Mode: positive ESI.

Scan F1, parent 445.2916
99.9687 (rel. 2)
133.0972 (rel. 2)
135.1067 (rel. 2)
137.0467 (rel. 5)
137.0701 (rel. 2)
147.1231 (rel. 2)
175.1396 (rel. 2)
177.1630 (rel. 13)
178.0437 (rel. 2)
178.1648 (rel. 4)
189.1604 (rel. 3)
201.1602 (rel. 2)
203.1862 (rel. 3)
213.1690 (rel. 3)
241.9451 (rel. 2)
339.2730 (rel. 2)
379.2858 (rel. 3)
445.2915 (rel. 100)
Ion formula C25H42NaO5+; adduct and structure open. Another ion of the same compound would help confirm this. Eluted at 5.6 min.

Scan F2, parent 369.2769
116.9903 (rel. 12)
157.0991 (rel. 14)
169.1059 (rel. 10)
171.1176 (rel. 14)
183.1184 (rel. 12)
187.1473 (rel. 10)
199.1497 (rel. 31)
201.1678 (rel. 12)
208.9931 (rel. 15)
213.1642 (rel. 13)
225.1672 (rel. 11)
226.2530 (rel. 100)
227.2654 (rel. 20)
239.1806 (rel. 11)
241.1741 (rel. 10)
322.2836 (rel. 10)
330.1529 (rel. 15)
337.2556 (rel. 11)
Ion formula C25H37O2+; adduct and structure open. A better scan would help confirm this. Much of the strong signal is not assigned to this ion. Eluted at 5.7 min.

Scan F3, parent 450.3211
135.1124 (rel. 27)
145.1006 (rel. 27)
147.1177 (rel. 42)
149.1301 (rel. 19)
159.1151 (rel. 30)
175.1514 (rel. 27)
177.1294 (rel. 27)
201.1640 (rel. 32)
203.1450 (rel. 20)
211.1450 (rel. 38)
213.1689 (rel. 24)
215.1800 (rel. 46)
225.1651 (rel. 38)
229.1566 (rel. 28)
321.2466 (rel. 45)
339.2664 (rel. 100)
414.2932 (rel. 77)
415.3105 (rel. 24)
Ion formula C26H44NO5+; adduct and structure open. A better scan would help confirm this. Eluted at 5.7 min.

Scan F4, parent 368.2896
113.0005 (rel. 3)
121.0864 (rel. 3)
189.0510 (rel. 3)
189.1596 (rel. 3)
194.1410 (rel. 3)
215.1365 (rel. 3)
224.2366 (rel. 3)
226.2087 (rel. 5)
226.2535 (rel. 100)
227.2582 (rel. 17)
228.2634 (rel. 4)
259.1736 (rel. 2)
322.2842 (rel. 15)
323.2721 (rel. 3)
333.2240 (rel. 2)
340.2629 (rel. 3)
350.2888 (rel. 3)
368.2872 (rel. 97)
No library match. Tentative formulas, best first: C20H38N3O3+, score 0.38. Losses from the precursor: CH2O2 to 322.2842. Eluted at 5.7 min.

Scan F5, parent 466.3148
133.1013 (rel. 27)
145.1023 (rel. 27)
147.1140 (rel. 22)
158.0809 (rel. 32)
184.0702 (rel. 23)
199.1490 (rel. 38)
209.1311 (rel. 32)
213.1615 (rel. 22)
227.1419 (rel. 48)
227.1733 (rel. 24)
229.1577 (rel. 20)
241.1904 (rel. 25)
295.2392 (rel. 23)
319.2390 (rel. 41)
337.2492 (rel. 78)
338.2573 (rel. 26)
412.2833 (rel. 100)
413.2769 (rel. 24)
Ion formula C26H44NO6+; adduct and structure open. A better scan would help confirm this. Eluted at 5.8 min.

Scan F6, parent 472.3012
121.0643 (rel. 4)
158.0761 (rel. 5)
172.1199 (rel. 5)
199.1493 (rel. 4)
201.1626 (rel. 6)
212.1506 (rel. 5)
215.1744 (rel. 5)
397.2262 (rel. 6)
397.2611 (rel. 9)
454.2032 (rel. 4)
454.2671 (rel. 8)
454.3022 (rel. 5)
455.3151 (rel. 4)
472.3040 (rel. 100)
Ion formula C26H43NNaO5+; adduct and structure open. Another ion of the same compound would help confirm this. Eluted at 5.8 min.

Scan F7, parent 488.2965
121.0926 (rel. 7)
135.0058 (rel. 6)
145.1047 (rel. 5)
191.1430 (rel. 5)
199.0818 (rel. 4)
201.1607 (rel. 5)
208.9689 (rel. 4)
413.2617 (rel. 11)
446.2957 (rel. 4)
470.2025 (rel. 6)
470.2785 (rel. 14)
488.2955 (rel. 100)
Best ion formula, uncertain: C26H43NNaO6+. Eluted at 5.8 min.

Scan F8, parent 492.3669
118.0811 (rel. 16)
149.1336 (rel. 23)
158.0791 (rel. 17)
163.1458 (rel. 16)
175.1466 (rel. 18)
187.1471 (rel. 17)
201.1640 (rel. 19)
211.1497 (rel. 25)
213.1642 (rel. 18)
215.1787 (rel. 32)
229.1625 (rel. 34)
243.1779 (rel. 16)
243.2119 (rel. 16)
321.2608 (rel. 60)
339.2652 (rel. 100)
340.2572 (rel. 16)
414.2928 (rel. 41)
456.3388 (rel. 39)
Ion formula C29H50NO5+; adduct and structure open. A better scan would help confirm this. Much of the strong signal is not assigned to this ion. Eluted at 6.0 min.

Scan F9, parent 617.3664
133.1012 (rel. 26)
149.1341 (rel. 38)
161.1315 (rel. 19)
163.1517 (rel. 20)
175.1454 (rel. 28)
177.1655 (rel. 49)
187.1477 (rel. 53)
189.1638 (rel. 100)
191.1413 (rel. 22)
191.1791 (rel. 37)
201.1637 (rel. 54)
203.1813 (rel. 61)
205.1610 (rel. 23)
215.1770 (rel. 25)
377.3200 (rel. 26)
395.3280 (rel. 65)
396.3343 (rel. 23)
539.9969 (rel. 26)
Best ion formula, uncertain: C35H53O9+. A better scan would help confirm this. Eluted at 6.0 min.

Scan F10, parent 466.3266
143.0895 (rel. 5)
158.0889 (rel. 6)
199.1433 (rel. 6)
201.1687 (rel. 5)
213.1612 (rel. 7)
227.1426 (rel. 9) "C16H19O+"
294.3139 (rel. 100) "C20H40N+"
295.2290 (rel. 8)
295.3146 (rel. 24)
312.3264 (rel. 19) "C20H42NO+"
313.3267 (rel. 9)
319.2159 (rel. 6)
319.2455 (rel. 6)
337.2502 (rel. 19) "C17H38O4P+"
412.2842 (rel. 9) "C19H43NO6P+ (loss of C4H6)"
463.3105 (rel. 7)
464.3020 (rel. 10)
466.3294 (rel. 6) "precursor"
Likely the lipid LPE O-18:1 (C23H48NO6P, [M+H]+). Eluted at 6.5 min.

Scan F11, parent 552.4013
104.1085 (rel. 21)
124.9993 (rel. 5) "C2H6O4P+"
142.9366 (rel. 3)
184.0736 (rel. 100) "C5H15NO4P+"
185.0773 (rel. 4)
258.1104 (rel. 5) "C8H21NO6P+"
369.3362 (rel. 4) "C23H45O3+"
534.3920 (rel. 4)
552.4045 (rel. 11) "precursor"
Ion C28H59NO7P+, likely [M+H]+ of C28H58NO7P; structure open. Eluted at 6.6 min.

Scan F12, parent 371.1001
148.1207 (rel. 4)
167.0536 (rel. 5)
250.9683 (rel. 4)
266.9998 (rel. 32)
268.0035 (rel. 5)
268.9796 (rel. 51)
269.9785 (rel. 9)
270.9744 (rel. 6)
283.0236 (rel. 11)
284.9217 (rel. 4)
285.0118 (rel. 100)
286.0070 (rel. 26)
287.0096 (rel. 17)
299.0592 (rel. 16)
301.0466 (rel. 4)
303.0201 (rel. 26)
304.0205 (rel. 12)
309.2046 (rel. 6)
Likely siloxane background ion. Eluted at 6.8 min.

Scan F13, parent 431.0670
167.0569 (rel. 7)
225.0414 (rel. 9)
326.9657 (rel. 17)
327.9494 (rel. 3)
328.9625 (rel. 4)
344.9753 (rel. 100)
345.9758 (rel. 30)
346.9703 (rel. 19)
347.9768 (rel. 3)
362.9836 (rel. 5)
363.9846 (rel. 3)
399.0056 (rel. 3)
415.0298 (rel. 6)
Likely inorganic or metal-containing ion. Eluted at 6.8 min.

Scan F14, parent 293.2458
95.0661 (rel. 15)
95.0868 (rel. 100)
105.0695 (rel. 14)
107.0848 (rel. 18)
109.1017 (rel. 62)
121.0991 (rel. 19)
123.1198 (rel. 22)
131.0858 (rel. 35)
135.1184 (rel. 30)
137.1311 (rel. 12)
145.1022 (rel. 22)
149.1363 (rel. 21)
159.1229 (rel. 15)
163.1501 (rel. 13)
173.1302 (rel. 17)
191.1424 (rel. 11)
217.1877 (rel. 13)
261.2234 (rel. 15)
Ion formula C19H33O2+; adduct and structure open. A better scan would help confirm this. Eluted at 6.8 min.

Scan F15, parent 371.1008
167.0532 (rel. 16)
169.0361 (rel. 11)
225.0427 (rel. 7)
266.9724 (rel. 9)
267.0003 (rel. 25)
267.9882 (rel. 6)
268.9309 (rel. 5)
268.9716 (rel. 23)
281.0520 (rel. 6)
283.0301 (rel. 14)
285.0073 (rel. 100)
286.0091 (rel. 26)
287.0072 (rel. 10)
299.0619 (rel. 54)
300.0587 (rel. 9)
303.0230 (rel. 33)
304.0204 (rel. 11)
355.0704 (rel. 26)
Likely siloxane background ion. Eluted at 7.1 min.

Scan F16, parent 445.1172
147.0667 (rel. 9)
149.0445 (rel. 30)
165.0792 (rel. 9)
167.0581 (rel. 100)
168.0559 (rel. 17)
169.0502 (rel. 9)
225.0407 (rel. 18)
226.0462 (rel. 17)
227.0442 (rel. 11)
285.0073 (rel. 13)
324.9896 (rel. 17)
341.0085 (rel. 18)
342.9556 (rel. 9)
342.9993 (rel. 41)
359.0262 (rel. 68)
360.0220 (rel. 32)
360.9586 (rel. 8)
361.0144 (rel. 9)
Likely siloxane background ion. Eluted at 7.3 min.

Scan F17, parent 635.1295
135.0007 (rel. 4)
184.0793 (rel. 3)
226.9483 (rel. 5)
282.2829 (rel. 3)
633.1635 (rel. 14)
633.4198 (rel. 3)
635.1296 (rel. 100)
Likely siloxane background ion. A better scan would help confirm this. Eluted at 7.4 min.

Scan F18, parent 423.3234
95.0888 (rel. 19)
107.0888 (rel. 19)
119.0837 (rel. 20)
121.0988 (rel. 23)
145.1021 (rel. 36) "C11H13+"
159.1134 (rel. 27)
161.1302 (rel. 20)
173.1351 (rel. 18)
175.1529 (rel. 17)
177.1639 (rel. 39) "C13H21+"
187.1475 (rel. 86) "C14H19+"
188.1503 (rel. 17)
189.1633 (rel. 31) "C14H21+"
201.1622 (rel. 100)
202.1701 (rel. 16)
233.1511 (rel. 27) "C13H22NaO2+"
247.1640 (rel. 23)
321.1414 (rel. 27)
Best ion formula, uncertain: C27H44NaO2+. Another ion of the same compound would help confirm this. Eluted at 7.4 min.

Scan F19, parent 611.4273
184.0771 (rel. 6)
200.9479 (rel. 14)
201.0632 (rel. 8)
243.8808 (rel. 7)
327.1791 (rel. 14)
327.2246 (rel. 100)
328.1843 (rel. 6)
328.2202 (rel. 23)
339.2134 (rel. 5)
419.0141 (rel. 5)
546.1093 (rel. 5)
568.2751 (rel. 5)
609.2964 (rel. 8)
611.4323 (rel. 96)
Best ion formula, uncertain: C36H60NaO6+. A better scan would help confirm this. Eluted at 7.6 min.

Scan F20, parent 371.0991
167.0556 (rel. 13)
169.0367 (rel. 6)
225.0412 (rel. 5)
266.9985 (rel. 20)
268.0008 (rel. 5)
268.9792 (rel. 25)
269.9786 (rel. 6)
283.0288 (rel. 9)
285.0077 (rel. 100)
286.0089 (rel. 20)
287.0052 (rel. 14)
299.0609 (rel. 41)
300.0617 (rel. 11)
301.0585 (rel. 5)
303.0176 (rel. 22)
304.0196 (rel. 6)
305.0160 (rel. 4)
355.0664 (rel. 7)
Likely siloxane background ion. Eluted at 7.7 min.

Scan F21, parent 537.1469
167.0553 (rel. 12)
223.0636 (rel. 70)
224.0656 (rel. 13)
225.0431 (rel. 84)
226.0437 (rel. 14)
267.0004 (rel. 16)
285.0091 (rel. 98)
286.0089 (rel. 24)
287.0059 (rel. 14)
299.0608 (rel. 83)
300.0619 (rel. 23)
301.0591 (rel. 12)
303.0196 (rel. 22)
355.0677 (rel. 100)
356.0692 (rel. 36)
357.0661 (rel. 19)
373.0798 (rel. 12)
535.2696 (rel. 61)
Likely siloxane background ion. Eluted at 7.7 min.

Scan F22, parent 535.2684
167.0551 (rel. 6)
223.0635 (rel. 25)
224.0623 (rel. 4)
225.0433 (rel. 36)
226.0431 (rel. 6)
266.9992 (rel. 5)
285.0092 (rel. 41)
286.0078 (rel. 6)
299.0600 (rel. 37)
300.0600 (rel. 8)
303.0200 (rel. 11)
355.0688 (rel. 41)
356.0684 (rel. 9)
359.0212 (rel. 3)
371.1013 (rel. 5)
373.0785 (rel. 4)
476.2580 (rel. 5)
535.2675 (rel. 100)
Likely siloxane background ion. Eluted at 7.7 min.

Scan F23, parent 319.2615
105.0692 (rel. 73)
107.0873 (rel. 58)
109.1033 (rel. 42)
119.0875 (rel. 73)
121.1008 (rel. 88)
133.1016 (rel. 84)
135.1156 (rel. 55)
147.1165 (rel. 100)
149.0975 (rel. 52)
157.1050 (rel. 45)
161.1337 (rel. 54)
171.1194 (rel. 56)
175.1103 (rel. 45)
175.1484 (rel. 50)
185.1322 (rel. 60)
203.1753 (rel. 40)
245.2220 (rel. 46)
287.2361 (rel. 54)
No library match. Tentative formulas, best first: C21H35O2+, score 0.23. Losses from the precursor: CH4O to 287.2361. Low-mass fragments fit 147.1165 C11H15+, 133.1016 C10H13+, 121.1008 C9H13+, 105.0692 C8H9+. Eluted at 8.0 min.

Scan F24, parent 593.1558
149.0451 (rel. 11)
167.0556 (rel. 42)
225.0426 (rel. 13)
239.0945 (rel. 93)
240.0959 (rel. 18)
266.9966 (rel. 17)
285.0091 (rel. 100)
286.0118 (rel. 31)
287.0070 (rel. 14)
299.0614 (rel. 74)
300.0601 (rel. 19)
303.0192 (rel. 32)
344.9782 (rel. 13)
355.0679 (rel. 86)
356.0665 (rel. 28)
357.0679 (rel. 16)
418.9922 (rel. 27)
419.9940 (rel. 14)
Likely siloxane background ion. Eluted at 8.2 min.

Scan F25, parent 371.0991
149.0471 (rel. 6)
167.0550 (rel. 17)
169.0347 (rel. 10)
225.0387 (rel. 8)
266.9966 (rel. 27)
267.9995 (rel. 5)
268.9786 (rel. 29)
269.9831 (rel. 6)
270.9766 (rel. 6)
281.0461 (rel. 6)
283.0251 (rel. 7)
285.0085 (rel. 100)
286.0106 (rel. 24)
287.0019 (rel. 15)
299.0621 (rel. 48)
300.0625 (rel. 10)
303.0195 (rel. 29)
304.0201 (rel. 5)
Likely siloxane background ion. Eluted at 8.2 min.

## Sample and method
Source given for the study: animalia
MS platform: maXis
Preparation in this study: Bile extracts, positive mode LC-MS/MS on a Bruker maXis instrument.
Material: bile
Method: positive mode LC-MS/MS, maXis
Project: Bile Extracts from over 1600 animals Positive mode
Keywords: Bile Acids, Animals, Bile Salts
MassIVE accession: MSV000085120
